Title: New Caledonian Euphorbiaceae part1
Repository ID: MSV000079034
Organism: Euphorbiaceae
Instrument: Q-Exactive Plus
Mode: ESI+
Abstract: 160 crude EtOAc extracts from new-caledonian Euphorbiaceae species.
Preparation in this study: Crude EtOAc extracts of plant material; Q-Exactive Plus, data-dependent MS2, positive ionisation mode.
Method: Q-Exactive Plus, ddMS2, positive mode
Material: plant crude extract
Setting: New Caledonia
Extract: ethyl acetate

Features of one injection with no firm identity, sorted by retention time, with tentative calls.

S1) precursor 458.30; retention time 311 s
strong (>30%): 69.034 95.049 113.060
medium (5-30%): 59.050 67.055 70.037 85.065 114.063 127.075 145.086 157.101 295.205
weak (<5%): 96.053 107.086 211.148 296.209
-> Best ion formula, uncertain: C28H41O5+. The selected precursor is its M+1 isotope peak.

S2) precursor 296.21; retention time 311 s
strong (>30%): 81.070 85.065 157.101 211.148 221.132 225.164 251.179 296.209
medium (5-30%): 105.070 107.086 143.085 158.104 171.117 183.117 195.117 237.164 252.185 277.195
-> Best ion formula, uncertain: C21H27O+. The selected precursor is its M+1 isotope peak.

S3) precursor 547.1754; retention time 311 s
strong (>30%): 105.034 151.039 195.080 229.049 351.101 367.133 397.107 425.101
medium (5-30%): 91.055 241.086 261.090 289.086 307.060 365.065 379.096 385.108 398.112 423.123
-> Small ions: 91.055 C7H7+. Commonly read as 91.055 (benzyl or tropylium), though other structures fit.

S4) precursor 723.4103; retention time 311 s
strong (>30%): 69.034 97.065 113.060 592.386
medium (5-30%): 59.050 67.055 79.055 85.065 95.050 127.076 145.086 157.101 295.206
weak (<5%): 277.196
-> Small ions: 157.101 C12H13+, 127.076 C7H11O2+, 113.060 C6H9O2+, 97.065 C6H9O+, 95.050 C6H7O+, 85.065 C5H9O+, 79.055 C6H7+, 69.034 C4H5O+, 67.055 C5H7+, 59.050 C3H7O+.

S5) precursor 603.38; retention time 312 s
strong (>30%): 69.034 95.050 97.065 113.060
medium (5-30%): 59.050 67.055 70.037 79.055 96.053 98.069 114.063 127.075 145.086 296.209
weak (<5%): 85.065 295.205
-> Best ion formula, uncertain: C35H53O8+. The selected precursor is its M+2 isotope peak.

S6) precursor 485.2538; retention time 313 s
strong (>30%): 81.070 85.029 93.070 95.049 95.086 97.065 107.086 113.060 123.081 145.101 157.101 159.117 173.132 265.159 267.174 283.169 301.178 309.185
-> Small ions: 173.132 C13H17+, 157.101 C12H13+, 123.081 C8H11O+, 113.060 C6H9O2+, 107.086 C8H11+, 97.065 C6H9O+, 95.086 C7H11+, 95.049 C6H7O+, 93.070 C7H9+, 85.029 C4H5O2+, 81.070 C6H9+.

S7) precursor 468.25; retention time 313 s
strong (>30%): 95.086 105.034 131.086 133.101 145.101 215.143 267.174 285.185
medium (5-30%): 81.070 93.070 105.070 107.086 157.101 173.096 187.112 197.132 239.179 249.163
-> Small ions: 157.101 C12H13+, 131.086 C10H11+, 107.086 C8H11+, 105.070 C8H9+, 95.086 C7H11+, 93.070 C7H9+, 81.070 C6H9+.

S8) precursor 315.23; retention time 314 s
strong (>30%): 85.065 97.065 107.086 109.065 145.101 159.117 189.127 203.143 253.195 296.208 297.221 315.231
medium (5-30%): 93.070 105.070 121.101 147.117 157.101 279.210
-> Small ions: 157.101 C12H13+, 109.065 C7H9O+, 107.086 C8H11+, 105.070 C8H9+, 97.065 C6H9O+, 93.070 C7H9+, 85.065 C5H9O+.

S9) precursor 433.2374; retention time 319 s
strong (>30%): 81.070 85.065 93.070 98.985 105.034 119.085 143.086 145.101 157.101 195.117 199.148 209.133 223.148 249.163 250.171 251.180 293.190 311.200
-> Small ions: 157.101 C12H13+, 143.086 C11H11+, 119.085 C9H11+, 93.070 C7H9+, 85.065 C5H9O+, 81.070 C6H9+.

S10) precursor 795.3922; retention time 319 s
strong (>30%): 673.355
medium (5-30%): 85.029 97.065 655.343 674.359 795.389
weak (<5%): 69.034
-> Small ions: 97.065 C6H9O+, 85.029 C4H5O2+.

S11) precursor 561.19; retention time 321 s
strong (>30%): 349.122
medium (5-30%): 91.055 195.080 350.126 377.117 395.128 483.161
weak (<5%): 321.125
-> Small ions: 91.055 C7H7+.

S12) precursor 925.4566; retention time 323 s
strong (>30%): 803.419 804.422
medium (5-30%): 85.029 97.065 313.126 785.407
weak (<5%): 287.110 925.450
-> Small ions: 97.065 C6H9O+, 85.029 C4H5O2+.

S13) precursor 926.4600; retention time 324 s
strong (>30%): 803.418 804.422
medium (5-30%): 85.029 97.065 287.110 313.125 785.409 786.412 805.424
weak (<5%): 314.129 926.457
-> Ion C48H70NaO16+, likely [M+Na]+ of C48H70O16; structure open. Likely class: Steroids and steroid derivatives. The selected precursor is its M+1 isotope peak.

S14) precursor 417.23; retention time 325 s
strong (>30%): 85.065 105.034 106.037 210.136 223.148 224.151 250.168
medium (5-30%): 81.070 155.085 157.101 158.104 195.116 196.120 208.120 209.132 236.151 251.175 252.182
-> Small ions: 157.101 C12H13+, 155.085 C12H11+, 85.065 C5H9O+, 81.070 C6H9+.

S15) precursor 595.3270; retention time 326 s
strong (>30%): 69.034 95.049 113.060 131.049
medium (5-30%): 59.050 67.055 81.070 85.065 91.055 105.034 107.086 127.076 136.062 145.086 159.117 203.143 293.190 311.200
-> Small ions: 136.062 C5H6N5+, 127.076 C7H11O2+, 113.060 C6H9O2+, 107.086 C8H11+, 95.049 C6H7O+, 91.055 C7H7+, 85.065 C5H9O+, 81.070 C6H9+, 69.034 C4H5O+, 67.055 C5H7+, 59.050 C3H7O+. Commonly read as 136.062 (protonated adenine), though other structures fit.

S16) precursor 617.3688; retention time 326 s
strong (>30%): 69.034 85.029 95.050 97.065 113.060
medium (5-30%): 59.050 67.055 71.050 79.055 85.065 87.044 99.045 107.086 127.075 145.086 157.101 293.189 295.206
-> Small ions: 157.101 C12H13+, 127.075 C7H11O2+, 113.060 C6H9O2+, 107.086 C8H11+, 99.045 C5H7O2+, 97.065 C6H9O+, 95.050 C6H7O+, 87.044 C4H7O2+, 85.065 C5H9O+, 85.029 C4H5O2+, 79.055 C6H7+, 71.050 C4H7O+, 69.034 C4H5O+, 67.055 C5H7+, 59.050 C3H7O+.

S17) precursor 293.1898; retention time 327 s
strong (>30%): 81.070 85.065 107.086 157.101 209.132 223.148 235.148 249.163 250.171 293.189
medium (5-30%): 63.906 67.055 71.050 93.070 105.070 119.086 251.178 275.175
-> Small ions: 157.101 C12H13+, 119.086 C9H11+, 107.086 C8H11+, 105.070 C8H9+, 93.070 C7H9+, 85.065 C5H9O+, 81.070 C6H9+, 71.050 C4H7O+, 67.055 C5H7+.

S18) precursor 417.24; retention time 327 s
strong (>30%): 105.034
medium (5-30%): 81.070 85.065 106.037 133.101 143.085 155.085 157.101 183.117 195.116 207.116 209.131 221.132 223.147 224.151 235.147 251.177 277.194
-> Small ions: 157.101 C12H13+, 155.085 C12H11+, 85.065 C5H9O+, 81.070 C6H9+.

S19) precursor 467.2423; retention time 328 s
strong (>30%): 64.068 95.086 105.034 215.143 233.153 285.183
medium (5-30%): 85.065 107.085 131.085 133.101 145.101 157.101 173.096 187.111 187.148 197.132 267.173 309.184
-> Small ions: 157.101 C12H13+, 131.085 C10H11+, 107.085 C8H11+, 95.086 C7H11+, 85.065 C5H9O+.

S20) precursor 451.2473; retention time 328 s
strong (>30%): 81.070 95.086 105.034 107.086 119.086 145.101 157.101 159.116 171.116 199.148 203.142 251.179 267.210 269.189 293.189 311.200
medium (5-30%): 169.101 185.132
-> Small ions: 169.101 C13H13+, 157.101 C12H13+, 119.086 C9H11+, 107.086 C8H11+, 95.086 C7H11+, 81.070 C6H9+.

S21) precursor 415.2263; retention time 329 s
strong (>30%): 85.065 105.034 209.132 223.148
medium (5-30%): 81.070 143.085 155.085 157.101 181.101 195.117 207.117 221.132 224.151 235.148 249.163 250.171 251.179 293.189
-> Small ions: 157.101 C12H13+, 155.085 C12H11+, 143.085 C11H11+, 85.065 C5H9O+, 81.070 C6H9+.

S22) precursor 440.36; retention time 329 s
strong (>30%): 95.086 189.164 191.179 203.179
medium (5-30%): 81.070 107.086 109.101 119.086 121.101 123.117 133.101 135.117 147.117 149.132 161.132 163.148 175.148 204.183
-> Small ions: 163.148 C12H19+, 161.132 C12H17+, 149.132 C11H17+, 123.117 C9H15+, 119.086 C9H11+, 109.101 C8H13+, 107.086 C8H11+, 95.086 C7H11+, 81.070 C6H9+.

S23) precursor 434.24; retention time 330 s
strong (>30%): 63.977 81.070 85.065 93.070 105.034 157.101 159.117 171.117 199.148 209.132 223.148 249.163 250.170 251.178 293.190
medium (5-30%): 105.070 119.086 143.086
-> Best ion formula, uncertain: C28H33O4+. The selected precursor is its M+1 isotope peak.

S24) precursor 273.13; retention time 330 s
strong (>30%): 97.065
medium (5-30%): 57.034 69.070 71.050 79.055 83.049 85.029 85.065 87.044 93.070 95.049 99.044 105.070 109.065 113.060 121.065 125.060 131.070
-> Small ions: 131.070 C6H11O3+, 121.065 C8H9O+, 109.065 C7H9O+, 105.070 C8H9+, 97.065 C6H9O+, 95.049 C6H7O+, 93.070 C7H9+, 87.044 C4H7O2+, 85.065 C5H9O+, 83.049 C5H7O+, 79.055 C6H7+, 71.050 C4H7O+, 69.070 C5H9+, 57.034 C3H5O+.

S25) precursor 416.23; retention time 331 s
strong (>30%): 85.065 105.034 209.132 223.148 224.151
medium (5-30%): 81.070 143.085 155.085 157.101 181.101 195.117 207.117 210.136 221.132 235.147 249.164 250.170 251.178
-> Small ions: 157.101 C12H13+, 155.085 C12H11+, 143.085 C11H11+, 85.065 C5H9O+, 81.070 C6H9+.
